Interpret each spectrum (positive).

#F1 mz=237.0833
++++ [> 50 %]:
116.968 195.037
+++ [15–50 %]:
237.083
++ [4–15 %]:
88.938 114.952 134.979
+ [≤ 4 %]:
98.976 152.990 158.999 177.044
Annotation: Reads as calcium adduct ion (CaC8H21O3S+). Retention time: 7.4 min.

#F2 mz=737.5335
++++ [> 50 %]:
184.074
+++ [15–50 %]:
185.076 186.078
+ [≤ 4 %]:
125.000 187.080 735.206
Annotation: A weak lead: PC O-34:6, C42H74NO7P, [M+H]+. What was isolated is the M+1 isotope of that ion. Retention time: 6.6 min.

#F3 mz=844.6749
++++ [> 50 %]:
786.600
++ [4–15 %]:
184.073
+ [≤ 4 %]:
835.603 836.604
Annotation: Likely formula C48H94NO8P ([M+H]+, ion C48H95NO8P+). Retention time: 6.8 min.
Peaks: 184.073: C5H15NO4P+; 786.600: C44H85NO8P+ (C4H10 lost)

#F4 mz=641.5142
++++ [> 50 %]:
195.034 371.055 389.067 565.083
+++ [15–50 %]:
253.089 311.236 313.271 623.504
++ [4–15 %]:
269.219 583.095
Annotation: Composition C41H69O5+; not identified further. A better scan would help confirm this. Much of the strong signal is not assigned to this ion. Retention time: 7.6 min.

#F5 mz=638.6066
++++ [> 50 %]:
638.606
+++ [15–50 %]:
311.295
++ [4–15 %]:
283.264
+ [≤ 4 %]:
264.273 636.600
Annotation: Ion formula probably C40H80NO4+. A better scan would help confirm this. Retention time: 6.9 min.
Peaks: 283.264: C18H35O2+; 311.295: C20H39O2+

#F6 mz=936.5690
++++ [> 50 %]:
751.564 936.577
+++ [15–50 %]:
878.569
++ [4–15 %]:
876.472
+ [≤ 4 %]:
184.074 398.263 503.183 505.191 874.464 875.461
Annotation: Ion formula probably C54H83NO10P+. Retention time: 5.8 min.

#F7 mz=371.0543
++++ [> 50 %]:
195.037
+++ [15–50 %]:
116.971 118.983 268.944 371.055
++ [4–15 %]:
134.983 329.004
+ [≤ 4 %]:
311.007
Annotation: Reads as metal adduct ion. Retention time: 7.4 min.

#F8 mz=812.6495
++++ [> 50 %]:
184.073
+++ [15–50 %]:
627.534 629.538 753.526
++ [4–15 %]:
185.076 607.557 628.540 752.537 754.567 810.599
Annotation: Ion formula probably C47H91NO7P+. This ion alone may not settle the call. Retention time: 7.3 min.
Peaks: 184.073: C5H15NO4P+

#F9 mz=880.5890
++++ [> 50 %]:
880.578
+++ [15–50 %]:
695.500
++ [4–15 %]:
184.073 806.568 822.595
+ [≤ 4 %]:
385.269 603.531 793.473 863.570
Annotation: Composition C45H87NO13P+; not identified further. A better scan would help confirm this. Retention time: 6.0 min.
Peaks: 184.073: C5H15NO4P+; 695.500: C39H69NO9+•

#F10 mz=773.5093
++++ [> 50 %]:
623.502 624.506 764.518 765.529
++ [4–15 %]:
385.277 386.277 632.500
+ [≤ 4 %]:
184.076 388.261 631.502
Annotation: Ion formula probably C45H74O8P+. This ion alone may not settle the call. Retention time: 6.3 min.

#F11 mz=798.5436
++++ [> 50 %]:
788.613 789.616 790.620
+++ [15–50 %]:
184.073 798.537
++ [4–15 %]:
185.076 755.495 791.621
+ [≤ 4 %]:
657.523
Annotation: Ion formula probably C45H78NNaO7P+. This ion alone may not settle the call. Much of the strong signal is not assigned to this ion. Retention time: 7.2 min.

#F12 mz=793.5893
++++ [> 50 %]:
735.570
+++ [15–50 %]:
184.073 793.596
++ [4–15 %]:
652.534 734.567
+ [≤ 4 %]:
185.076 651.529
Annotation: Probably PC O-38:6, C46H82NO7P, as [M+H]+. What was isolated is the M+1 isotope of that ion. Retention time: 6.5 min.

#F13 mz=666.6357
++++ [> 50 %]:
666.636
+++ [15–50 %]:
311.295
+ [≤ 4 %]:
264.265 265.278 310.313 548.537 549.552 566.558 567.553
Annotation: Tentative formulas, best first: C42H84NO4+ (59% of fragment height). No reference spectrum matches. Retention time: 7.5 min.

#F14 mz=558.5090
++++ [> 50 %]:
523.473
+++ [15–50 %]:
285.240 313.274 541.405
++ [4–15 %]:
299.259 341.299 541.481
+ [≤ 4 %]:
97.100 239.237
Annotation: Ion formula probably C33H68NO5+. Retention time: 7.5 min.
Peaks: 299.259: C18H35O3+; 313.274: C19H37O3+; 523.473: C33H63O4+ (H2O + NH3 lost); 541.481: C33H65O5+ (NH3 lost)

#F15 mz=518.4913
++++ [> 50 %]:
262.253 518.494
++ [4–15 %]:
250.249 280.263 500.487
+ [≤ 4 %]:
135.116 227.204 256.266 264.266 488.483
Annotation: A weak lead: Cer 34:2;O2, C34H65NO3, [M+H-H2O]+. Retention time: 6.4 min.
Peaks: 262.253: C18H32N+; 280.263: C18H34NO+; 518.494: C34H64NO2+ (precursor)

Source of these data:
Species: Mus musculus
Run details: method: positive ion mode; material: Retina; genotype: db/m control; health: control
Title: Metabolomics Workbench ST000667 - GNPS - Diabetic Microvascular Plasma/Tissue Comparison
Keywords: Metabolomics Workbench, ST000667, MS analysis
